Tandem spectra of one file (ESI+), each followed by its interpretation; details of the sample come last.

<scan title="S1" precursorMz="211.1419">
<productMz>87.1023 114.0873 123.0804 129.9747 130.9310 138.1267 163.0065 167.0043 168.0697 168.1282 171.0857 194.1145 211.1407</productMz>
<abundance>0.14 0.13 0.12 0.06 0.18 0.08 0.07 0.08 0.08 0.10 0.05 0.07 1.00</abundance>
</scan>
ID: Ion formula probably C9H20N2NaO2+. This scan alone may not settle the call. It comes off at 390 s.

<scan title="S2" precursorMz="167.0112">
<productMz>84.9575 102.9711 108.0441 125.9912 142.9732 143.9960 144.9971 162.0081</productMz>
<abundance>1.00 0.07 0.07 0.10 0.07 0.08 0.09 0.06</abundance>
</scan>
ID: Reads as inorganic or metal-containing ion. It comes off at 355 s.

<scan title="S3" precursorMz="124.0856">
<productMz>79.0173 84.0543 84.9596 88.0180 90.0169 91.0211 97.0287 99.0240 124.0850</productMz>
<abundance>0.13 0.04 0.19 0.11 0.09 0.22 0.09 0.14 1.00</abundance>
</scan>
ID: No annotation. It comes off at 377 s.

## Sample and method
MS platform: maXis
Study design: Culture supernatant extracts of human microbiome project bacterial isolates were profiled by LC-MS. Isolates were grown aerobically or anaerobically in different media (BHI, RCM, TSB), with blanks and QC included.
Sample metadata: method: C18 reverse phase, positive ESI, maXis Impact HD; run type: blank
Project: HMP cultures full set
Tags: bacteria, cultures, gut
